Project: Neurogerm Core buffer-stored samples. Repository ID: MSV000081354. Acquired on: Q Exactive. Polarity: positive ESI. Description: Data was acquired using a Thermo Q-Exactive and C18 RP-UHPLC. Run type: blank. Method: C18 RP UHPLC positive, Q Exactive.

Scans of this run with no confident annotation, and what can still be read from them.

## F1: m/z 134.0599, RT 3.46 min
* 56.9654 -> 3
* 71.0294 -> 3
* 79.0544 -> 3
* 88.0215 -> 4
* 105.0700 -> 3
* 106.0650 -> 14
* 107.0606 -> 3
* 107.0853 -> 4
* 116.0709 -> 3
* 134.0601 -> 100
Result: Ion C8H8NO+, likely [M+H]+ of C8H7NO; structure open.

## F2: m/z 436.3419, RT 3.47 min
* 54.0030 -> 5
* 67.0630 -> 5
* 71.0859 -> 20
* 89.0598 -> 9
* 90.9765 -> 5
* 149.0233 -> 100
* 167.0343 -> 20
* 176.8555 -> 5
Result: Ion C26H46NO4+, likely [M+NH4]+ of C26H42O4; structure open. Likely class: Benzene and substituted derivatives.
Candidates for C26H42O4 [M+NH4]+, with the chance of each: Dinonyl phthalate, CCCCCCCCCOC(=O)c1ccccc1C(=O)OCCCCCCCCC 0.11; Octyl decyl phthalate, CCCCCCCCCCOC(=O)c1ccccc1C(=O)OCCCCCCCC 0.05; 1-O-heptyl 2-O-undecyl benzene-1,2-dicarboxylate, CCCCCCCCCCCOC(=O)c1ccccc1C(=O)OCCCCCCC 0.04; bis(2-ethylheptyl) benzene-1,2-dicarboxylate, CCCCCC(CC)COC(=O)c1ccccc1C(=O)OCC(CC)CCCCC 0.03; something else 0.77
Peak formulas, by exact mass: 167.0343 C8H7O4+; 149.0233 C8H5O3+; 71.0859 C5H11+

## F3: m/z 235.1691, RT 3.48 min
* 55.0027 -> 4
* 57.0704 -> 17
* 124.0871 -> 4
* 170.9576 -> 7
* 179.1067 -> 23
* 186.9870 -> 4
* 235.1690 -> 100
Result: [M+H]+ of C15H22O2; best candidate, uncertain: 3,5-Ditert-butyl-4-hydroxybenzaldehyde, CC(C)(C)c1cc(C=O)cc(C(C)(C)C)c1O.
Candidates for C15H22O2 [M+H]+, with the chance of each: 3,5-Ditert-butyl-4-hydroxybenzaldehyde, CC(C)(C)c1cc(C=O)cc(C(C)(C)C)c1O 0.68; 3,5-Di-tert-butylsalicylaldehyde, CC(C)(C)c1cc(C=O)c(O)c(C(C)(C)C)c1 0.19; 3,5-Di-tert-butylbenzoic acid, CC(C)(C)c1cc(C(=O)O)cc(C(C)(C)C)c1 0.03; something else 0.10
Peak formulas, by exact mass: 235.1690 C15H23O2+ precursor; 179.1067 C11H15O2+ loss of C4H8; 57.0704 C4H9+

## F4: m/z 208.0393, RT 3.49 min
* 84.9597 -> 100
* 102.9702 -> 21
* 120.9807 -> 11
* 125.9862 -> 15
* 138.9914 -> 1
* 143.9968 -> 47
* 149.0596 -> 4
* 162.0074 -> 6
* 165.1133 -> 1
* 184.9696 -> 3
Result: Likely calcium adduct ion: CaC7H10N3O2+.

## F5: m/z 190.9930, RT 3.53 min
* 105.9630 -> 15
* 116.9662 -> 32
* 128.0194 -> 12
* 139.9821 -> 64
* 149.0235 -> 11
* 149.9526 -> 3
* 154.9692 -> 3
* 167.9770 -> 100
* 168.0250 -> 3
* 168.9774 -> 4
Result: Likely inorganic or metal-containing ion.

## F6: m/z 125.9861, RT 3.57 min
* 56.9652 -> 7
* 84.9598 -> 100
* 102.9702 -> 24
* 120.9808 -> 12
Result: Likely calcium adduct ion: CaC3H4NO2+.

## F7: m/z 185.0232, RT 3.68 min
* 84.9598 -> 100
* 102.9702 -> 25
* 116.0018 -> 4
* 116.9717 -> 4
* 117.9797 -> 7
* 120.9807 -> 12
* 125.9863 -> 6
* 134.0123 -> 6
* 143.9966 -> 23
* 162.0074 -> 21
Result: Likely calcium adduct ion: CaC5H9N2O3+.

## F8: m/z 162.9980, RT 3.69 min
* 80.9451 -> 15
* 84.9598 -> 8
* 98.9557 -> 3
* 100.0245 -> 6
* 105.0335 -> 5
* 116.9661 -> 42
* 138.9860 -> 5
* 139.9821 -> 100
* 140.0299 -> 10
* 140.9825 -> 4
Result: Likely inorganic or metal-containing ion.

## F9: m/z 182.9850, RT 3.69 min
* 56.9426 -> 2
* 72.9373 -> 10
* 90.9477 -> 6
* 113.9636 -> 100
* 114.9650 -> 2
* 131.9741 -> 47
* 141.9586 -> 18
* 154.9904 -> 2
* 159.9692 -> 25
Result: Likely inorganic or metal-containing ion.

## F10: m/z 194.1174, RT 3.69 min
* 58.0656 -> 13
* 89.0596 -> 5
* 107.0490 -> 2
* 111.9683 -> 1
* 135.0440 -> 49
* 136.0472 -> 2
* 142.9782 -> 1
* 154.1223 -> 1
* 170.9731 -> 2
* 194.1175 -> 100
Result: [M]+ of C11H16NO2; best candidate, uncertain: (4-carboxyphenyl)methyl-trimethylazanium, C[N+](C)(C)Cc1ccc(C(=O)O)cc1.
Candidates for C11H16NO2 [M]+, with the chance of each: (4-carboxyphenyl)methyl-trimethylazanium, C[N+](C)(C)Cc1ccc(C(=O)O)cc1 0.57; (3-carboxyphenyl)methyl-trimethylazanium, C[N+](C)(C)Cc1cccc(C(=O)O)c1 0.06; something else 0.37
Peak formulas, by exact mass: 194.1175 C11H16NO2+ precursor; 135.0440 C8H7O2+ loss of C3H9N; 107.0490 C7H7O+ loss of C4H9NO; 58.0656 C3H8N+

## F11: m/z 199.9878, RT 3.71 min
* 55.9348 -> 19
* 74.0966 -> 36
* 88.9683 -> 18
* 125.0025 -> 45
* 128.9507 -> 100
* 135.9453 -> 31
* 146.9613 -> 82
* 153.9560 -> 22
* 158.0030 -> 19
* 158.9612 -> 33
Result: Likely iron adduct ion: FeC5H8N2O3+.

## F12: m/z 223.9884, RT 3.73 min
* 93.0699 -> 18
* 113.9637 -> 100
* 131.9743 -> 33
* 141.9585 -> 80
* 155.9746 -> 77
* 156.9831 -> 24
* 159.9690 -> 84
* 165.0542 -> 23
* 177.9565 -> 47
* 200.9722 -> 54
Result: Likely inorganic or metal-containing ion.

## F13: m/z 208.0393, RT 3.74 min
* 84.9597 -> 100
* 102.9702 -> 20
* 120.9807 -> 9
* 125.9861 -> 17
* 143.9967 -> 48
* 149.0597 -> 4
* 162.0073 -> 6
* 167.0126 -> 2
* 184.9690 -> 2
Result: Likely calcium adduct ion: CaC7H10N3O2+.

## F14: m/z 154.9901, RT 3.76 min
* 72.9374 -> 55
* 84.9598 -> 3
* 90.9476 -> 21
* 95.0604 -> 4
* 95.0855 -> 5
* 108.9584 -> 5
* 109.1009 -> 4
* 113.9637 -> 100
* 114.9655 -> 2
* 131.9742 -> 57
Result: Likely inorganic or metal-containing ion.

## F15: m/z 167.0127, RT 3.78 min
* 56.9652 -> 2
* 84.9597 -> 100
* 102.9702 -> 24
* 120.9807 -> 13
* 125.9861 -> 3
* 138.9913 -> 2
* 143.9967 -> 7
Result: Likely inorganic or metal-containing ion.

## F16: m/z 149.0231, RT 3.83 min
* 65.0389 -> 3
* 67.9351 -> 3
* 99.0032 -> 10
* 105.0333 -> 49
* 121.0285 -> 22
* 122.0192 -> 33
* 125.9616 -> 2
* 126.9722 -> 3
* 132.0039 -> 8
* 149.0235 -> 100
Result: Composition C8H5O3+; not identified further. A better scan would help confirm this.
Peak formulas, by exact mass: 149.0235 C8H5O3+ precursor; 121.0285 C7H5O2+ loss of CO; 105.0333 C7H5O+ loss of CO2; 65.0389 C5H5+ loss of C3O3

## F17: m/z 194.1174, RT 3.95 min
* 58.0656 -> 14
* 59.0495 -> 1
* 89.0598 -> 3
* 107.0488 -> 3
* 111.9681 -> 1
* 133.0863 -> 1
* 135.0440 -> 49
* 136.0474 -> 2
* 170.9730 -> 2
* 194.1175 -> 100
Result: [M]+ of C11H16NO2; best candidate, uncertain: (4-carboxyphenyl)methyl-trimethylazanium, C[N+](C)(C)Cc1ccc(C(=O)O)cc1.
Candidates for C11H16NO2 [M]+, with the chance of each: (4-carboxyphenyl)methyl-trimethylazanium, C[N+](C)(C)Cc1ccc(C(=O)O)cc1 0.57; (3-carboxyphenyl)methyl-trimethylazanium, C[N+](C)(C)Cc1cccc(C(=O)O)c1 0.06; something else 0.37
Peak formulas, by exact mass: 194.1175 C11H16NO2+ precursor; 135.0440 C8H7O2+ loss of C3H9N; 107.0488 C7H7O+ loss of C4H9NO; 58.0656 C3H8N+

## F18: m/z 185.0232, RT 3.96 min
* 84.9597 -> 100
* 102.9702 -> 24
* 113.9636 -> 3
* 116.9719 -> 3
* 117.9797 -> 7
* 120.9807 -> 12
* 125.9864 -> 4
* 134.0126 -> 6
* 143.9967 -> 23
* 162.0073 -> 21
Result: Likely calcium adduct ion: CaC5H9N2O3+.

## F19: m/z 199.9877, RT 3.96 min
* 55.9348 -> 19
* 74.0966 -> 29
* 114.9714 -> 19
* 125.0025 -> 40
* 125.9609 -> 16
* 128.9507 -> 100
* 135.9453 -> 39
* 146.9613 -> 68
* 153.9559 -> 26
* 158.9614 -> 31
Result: Likely inorganic or metal-containing ion.

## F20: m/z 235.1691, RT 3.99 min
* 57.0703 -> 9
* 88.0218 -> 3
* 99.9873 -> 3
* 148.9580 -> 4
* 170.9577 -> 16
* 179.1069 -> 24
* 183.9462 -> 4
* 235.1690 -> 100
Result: Ion C15H23O2+, likely [M+H]+ of C15H22O2; structure open. A better scan would help confirm this.
Candidates for C15H22O2 [M+H]+, with the chance of each: 3,5-Ditert-butyl-4-hydroxybenzaldehyde, CC(C)(C)c1cc(C=O)cc(C(C)(C)C)c1O 0.43; 3,5-Di-tert-butylsalicylaldehyde, CC(C)(C)c1cc(C=O)c(O)c(C(C)(C)C)c1 0.09; something else 0.48
Peak formulas, by exact mass: 235.1690 C15H23O2+ precursor; 179.1069 C11H15O2+ loss of C4H8; 57.0703 C4H9+

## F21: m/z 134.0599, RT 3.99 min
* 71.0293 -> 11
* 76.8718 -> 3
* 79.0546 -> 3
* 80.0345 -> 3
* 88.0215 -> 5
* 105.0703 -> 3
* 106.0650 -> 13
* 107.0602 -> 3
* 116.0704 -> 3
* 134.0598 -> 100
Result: Ion C8H8NO+, likely [M+H]+ of C8H7NO; structure open.

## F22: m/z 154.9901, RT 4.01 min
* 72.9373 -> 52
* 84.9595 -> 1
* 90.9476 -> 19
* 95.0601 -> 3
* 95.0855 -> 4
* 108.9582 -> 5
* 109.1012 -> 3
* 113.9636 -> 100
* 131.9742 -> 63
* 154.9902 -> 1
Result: Likely inorganic or metal-containing ion.

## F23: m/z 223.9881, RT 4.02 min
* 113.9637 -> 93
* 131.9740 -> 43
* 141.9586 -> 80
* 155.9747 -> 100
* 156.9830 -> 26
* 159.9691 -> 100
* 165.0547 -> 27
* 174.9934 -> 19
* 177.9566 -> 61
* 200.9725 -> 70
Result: Likely inorganic or metal-containing ion.

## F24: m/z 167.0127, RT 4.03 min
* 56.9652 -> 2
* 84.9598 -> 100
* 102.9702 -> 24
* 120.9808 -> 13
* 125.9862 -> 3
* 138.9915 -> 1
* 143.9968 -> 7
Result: Likely inorganic or metal-containing ion.

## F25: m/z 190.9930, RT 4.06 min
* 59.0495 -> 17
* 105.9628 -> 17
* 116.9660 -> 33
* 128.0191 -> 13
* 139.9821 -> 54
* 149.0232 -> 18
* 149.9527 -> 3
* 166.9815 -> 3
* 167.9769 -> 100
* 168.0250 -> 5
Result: Likely inorganic or metal-containing ion.

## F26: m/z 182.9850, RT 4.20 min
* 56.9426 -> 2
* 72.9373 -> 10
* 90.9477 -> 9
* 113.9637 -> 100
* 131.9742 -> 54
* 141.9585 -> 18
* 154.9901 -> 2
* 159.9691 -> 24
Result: Likely inorganic or metal-containing ion.

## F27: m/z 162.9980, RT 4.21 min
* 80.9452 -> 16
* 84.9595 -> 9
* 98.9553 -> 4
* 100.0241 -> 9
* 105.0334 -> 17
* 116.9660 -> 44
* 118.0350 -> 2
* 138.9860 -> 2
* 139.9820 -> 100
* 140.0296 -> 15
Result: Likely inorganic or metal-containing ion.

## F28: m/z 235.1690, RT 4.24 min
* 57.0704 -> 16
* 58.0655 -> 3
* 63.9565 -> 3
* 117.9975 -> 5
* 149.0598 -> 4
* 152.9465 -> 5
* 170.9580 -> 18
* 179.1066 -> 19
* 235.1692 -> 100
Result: Ion C15H23O2+, likely [M+H]+ of C15H22O2; structure open. A better scan would help confirm this.
Candidates for C15H22O2 [M+H]+, with the chance of each: 3,5-Ditert-butyl-4-hydroxybenzaldehyde, CC(C)(C)c1cc(C=O)cc(C(C)(C)C)c1O 0.35; 3,5-Di-tert-butylsalicylaldehyde, CC(C)(C)c1cc(C=O)c(O)c(C(C)(C)C)c1 0.10; butan-2-yl 4-tert-butylbenzoate, CCC(C)OC(=O)c1ccc(C(C)(C)C)cc1 0.04; something else 0.51
Peak formulas, by exact mass: 235.1692 C15H23O2+ precursor; 179.1066 C11H15O2+ loss of C4H8; 149.0598 C9H9O2+ loss of C6H14; 57.0704 C4H9+

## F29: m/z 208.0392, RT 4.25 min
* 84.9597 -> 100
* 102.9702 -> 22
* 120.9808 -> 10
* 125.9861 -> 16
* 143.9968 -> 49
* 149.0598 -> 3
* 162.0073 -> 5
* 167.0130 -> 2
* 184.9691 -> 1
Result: Likely calcium adduct ion: CaC7H10N3O2+.

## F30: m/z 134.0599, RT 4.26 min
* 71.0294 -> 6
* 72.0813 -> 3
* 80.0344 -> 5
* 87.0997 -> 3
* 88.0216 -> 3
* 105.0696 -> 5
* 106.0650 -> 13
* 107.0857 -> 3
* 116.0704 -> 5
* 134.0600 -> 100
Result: Ion C8H8NO+, likely [M+H]+ of C8H7NO; structure open.

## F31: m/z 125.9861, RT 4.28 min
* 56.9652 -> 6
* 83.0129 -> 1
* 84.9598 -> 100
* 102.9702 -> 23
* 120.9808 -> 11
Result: Likely calcium adduct ion: CaC3H4NO2+.

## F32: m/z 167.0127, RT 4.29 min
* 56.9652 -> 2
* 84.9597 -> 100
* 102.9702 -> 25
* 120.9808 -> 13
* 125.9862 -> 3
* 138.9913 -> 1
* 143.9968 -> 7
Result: Likely inorganic or metal-containing ion.

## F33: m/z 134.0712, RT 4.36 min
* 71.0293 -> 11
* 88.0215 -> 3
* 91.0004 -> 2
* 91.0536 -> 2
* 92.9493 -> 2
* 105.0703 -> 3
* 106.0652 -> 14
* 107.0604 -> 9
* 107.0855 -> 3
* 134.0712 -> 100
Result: Composition C7H8N3+; not identified further.

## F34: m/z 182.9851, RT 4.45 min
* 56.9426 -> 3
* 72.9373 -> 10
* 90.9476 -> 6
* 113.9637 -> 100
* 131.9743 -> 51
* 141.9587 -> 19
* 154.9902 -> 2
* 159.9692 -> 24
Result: Likely inorganic or metal-containing ion.
